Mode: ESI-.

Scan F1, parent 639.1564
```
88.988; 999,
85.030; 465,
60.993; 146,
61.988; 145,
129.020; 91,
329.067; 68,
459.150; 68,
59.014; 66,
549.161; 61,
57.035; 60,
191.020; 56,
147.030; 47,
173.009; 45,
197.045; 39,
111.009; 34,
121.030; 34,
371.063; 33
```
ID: Tentative composition C28H31O17-. Collision energy 27.5.
Peak assignments: 329.067 = C17H13O7- | 191.020 = C6H7O7- | 173.009 = C6H5O6- | 147.030 = C5H7O5- | 129.020 = C5H5O4- | 88.988 = C2HO4- | 85.030 = C4H5O2- | 60.993 = CHO3- | 59.014 = C2H3O2- | 57.035 = C3H5O-

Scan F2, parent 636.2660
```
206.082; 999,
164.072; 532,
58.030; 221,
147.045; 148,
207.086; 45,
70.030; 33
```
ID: Formula candidates: C31H42NO13- (91% of fragment height). Top candidate: [M-H]- of C31H43NO13. Under C31H42NO13-: peaks explained: 206.082 C11H12NO3-, 164.072 C9H10NO2-, 147.045 C9H7O2-, 58.030 C2H4NO-. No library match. Collision energy 27.5.

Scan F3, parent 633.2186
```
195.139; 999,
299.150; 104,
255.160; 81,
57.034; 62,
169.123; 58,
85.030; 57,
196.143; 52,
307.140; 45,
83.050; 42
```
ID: Formula candidates: C31H37O14- (86% of fragment height). Top candidate: [M-H]- of C31H38O14. Under C31H37O14-: assigned ions: 307.140 C13H23O8-, 299.150 C15H23O6-, 255.160 C14H23O4-, 195.139 C12H19O2-, 169.123 C10H17O2-, 85.030 C4H5O2-, 83.050 C5H7O-, 57.034 C3H5O-. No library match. Collision energy 27.5.

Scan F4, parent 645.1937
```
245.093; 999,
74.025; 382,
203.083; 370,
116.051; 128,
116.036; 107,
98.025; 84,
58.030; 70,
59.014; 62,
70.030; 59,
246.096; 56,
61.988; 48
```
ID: By mass alone: 116.051 C8H6N-, 116.036 C4H6NO3-, 98.025 C4H4NO2-, 74.025 C2H4NO2-, 70.030 C3H4NO-, 59.014 C2H3O2-, 58.030 C2H4NO-. Often a marker: 74.025 (glycinate); isomers are possible. Formula candidates: C30H33N2O14- (91% of fragment height). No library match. Collision energy 27.5.

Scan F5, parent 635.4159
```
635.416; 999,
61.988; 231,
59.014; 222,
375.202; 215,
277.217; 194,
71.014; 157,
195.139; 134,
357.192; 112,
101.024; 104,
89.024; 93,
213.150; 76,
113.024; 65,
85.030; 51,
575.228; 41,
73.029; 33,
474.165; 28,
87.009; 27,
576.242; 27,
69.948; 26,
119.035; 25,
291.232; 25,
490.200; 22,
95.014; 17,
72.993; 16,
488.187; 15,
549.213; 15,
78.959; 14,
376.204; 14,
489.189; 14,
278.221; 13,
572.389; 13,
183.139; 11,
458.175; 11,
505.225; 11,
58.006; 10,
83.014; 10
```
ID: By mass alone: 113.024 C5H5O3-, 101.024 C4H5O3-, 95.014 C5H3O2-, 89.024 C3H5O3-, 87.009 C3H3O3-, 85.030 C4H5O2-, 73.029 C3H5O2-, 72.993 C2HO3-, 71.014 C3H3O2-, 59.014 C2H3O2-. Often a marker: 113.024 (hexuronic acid or hexose fragment), 89.024 (lactate); isomers are possible. No formula scored well. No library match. Collision energy 27.5.

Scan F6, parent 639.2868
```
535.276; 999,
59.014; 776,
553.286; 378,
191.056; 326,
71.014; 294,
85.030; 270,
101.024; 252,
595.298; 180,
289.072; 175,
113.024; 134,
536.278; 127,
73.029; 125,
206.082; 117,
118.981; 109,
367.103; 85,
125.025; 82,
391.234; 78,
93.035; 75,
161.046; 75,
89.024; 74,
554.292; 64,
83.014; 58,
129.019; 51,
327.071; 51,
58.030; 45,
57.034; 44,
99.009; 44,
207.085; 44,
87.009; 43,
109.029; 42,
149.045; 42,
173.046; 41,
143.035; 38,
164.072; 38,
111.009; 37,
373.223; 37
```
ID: Likely formula C28H48O16 ([M-H]-, ion C28H47O16-). Collision energy 27.5.
Peak assignments: 595.298 = C27H47O14- (CO2 lost) | 535.276 = C25H43O12- | 391.234 = C19H35O8- | 289.072 = C15H13O6- | 191.056 = C7H11O6- | 173.046 = C7H9O5- | 161.046 = C6H9O5- | 149.045 = C5H9O5- | 129.019 = C5H5O4- | 125.025 = C6H5O3- | 113.024 = C5H5O3- | 109.029 = C6H5O2- | 101.024 = C4H5O3- | 99.009 = C4H3O3- | 93.035 = C6H5O- | 89.024 = C3H5O3- | 87.009 = C3H3O3- | 85.030 = C4H5O2- | 83.014 = C4H3O2- | 73.029 = C3H5O2- | 71.014 = C3H3O2- | 59.014 = C2H3O2- | 57.034 = C3H5O-

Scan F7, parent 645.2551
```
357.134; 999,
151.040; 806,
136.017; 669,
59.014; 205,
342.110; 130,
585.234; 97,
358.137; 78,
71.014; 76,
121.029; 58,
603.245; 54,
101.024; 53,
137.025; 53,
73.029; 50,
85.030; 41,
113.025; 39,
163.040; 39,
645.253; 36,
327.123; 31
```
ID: Tentative composition C33H41O13-. Collision energy 27.5.
Peak assignments: 645.253 = C33H41O13- precursor | 603.245 = C31H39O12- (C2H2O lost) | 585.234 = C31H37O11- (C2H4O2 lost) | 357.134 = C20H21O6- | 151.040 = C8H7O3- | 137.025 = C7H5O3- | 136.017 = C7H4O3-• | 121.029 = C7H5O2- | 101.024 = C4H5O3- | 85.030 = C4H5O2- | 73.029 = C3H5O2- | 71.014 = C3H3O2- | 59.014 = C2H3O2-

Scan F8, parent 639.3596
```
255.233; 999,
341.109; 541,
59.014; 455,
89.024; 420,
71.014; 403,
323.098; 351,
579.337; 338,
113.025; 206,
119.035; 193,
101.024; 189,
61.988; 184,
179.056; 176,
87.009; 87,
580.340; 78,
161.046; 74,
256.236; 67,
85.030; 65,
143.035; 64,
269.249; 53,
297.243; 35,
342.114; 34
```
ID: Tentative composition C30H55O14-. Collision energy 27.5.
Peak assignments: 323.098 = C12H19O10- | 269.249 = C17H33O2- | 255.233 = C16H31O2- | 179.056 = C6H11O6- | 161.046 = C6H9O5- | 143.035 = C6H7O4- | 119.035 = C4H7O4- | 113.025 = C5H5O3- | 101.024 = C4H5O3- | 89.024 = C3H5O3- | 87.009 = C3H3O3- | 85.030 = C4H5O2- | 71.014 = C3H3O2- | 59.014 = C2H3O2-

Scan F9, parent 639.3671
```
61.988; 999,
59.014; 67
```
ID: Tentative composition C37H47N6O4-. Collision energy 27.5.
Peak assignments: 59.014 = C2H3O2-

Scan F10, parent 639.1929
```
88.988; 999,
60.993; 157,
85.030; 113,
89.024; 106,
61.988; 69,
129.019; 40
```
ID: Tentative composition C29H35O16-. Collision energy 27.5.
Peak assignments: 129.019 = C5H5O4- | 89.024 = C3H5O3- | 88.988 = C2HO4- | 85.030 = C4H5O2- | 60.993 = CHO3-

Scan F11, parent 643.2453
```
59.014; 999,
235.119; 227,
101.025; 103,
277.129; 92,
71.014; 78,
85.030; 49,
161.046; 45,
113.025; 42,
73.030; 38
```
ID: Tentative composition C26H43O18-. Collision energy 27.5.
Peak assignments: 235.119 = C10H19O6- | 161.046 = C6H9O5- | 113.025 = C5H5O3- | 101.025 = C4H5O3- | 85.030 = C4H5O2- | 71.014 = C3H3O2- | 59.014 = C2H3O2-

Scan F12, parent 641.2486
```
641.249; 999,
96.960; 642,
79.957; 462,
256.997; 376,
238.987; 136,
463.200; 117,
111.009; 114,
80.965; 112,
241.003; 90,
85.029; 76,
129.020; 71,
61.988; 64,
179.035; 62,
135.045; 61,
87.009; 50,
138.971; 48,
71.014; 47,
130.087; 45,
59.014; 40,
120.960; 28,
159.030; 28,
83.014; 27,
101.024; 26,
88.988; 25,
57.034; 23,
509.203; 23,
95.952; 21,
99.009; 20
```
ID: By mass alone: 130.087 C6H12NO2-, 129.020 C5H5O4-, 111.009 C5H3O3-, 87.009 C3H3O3-, 85.029 C4H5O2-, 71.014 C3H3O2-, 59.014 C2H3O2-. No formula scored well. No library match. Collision energy 27.5.

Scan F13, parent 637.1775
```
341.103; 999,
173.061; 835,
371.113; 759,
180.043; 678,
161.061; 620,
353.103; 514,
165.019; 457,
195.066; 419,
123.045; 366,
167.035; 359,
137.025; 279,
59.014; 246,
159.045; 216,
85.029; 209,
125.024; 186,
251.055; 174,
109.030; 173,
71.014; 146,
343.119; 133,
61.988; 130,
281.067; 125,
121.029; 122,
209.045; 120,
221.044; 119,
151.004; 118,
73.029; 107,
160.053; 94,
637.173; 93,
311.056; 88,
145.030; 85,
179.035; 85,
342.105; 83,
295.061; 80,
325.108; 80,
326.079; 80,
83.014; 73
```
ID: The ion is C29H33O16-. Collision energy 27.5.
Peak assignments: 637.173 = C29H33O16- precursor | 371.113 = C20H19O7- | 353.103 = C20H17O6- | 343.119 = C19H19O6- | 325.108 = C19H17O5- | 311.056 = C17H11O6- | 295.061 = C17H11O5- | 281.067 = C13H13O7- | 209.045 = C10H9O5- | 195.066 = C10H11O4- | 180.043 = C9H8O4-• | 179.035 = C9H7O4- | 173.061 = C11H9O2- | 167.035 = C8H7O4- | 165.019 = C8H5O4- | 161.061 = C10H9O2- | 159.045 = C10H7O2- | 145.030 = C9H5O2- | 137.025 = C7H5O3- | 125.024 = C6H5O3- | 123.045 = C7H7O2- | 121.029 = C7H5O2- | 109.030 = C6H5O2- | 85.029 = C4H5O2- | 83.014 = C4H3O2- | 73.029 = C3H5O2- | 71.014 = C3H3O2- | 59.014 = C2H3O2-

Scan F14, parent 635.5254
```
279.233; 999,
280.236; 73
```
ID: Tentative composition C39H71O6-. Collision energy 27.5.
Peak assignments: 279.233 = C18H31O2-

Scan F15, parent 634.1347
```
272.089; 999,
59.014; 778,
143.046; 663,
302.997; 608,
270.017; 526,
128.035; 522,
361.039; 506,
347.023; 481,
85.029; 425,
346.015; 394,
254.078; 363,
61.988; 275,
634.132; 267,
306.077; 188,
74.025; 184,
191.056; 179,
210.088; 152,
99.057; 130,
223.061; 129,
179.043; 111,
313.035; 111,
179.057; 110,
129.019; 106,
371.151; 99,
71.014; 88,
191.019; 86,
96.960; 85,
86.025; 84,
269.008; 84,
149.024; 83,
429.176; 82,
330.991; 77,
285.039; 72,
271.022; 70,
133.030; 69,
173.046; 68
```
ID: Tentative composition C27H28N3O13S-. Class: Carboxylic acids and derivatives. Collision energy 27.5.
Peak assignments: 634.132 = C27H28N3O13S- precursor | 371.151 = C21H23O6- | 313.035 = C8H13N2O9S- | 306.077 = C10H16N3O6S- | 272.089 = C10H14N3O6- | 254.078 = C10H12N3O5- | 223.061 = C11H11O5- | 210.088 = C9H12N3O3- | 191.056 = C7H11O6- | 191.019 = C6H7O7- | 179.057 = C6H11O6- | 173.046 = C7H9O5- | 149.024 = C8H5O3- | 143.046 = C5H7N2O3- | 133.030 = C8H5O2- | 129.019 = C5H5O4- | 128.035 = C5H6NO3- | 99.057 = C4H7N2O- | 96.960 = HO4S- | 86.025 = C3H4NO2- | 85.029 = C4H5O2- | 74.025 = C2H4NO2- | 71.014 = C3H3O2- | 59.014 = C2H3O2-

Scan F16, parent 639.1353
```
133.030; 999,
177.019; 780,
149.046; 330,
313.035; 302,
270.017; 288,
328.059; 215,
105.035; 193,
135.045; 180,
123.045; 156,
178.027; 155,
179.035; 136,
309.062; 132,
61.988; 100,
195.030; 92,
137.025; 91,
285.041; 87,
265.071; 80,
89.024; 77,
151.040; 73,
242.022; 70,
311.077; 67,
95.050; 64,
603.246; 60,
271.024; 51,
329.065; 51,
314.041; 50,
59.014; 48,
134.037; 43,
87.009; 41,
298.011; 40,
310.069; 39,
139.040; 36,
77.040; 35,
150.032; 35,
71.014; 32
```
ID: Tentative composition C31H27O15-. Collision energy 27.5.
Peak assignments: 328.059 = C17H12O7-• | 313.035 = C16H9O7- | 311.077 = C14H15O8- | 309.062 = C14H13O8- | 285.041 = C15H9O6- | 195.030 = C9H7O5- | 179.035 = C9H7O4- | 178.027 = C9H6O4-• | 177.019 = C9H5O4- | 151.040 = C8H7O3- | 149.046 = C5H9O5- | 137.025 = C7H5O3- | 135.045 = C8H7O2- | 133.030 = C8H5O2- | 123.045 = C7H7O2- | 105.035 = C7H5O- | 95.050 = C6H7O- | 89.024 = C3H5O3- | 87.009 = C3H3O3- | 59.014 = C2H3O2-

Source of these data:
Source given for the study: Zanthoxylum armatum
Instrument: Q Exactive
Project: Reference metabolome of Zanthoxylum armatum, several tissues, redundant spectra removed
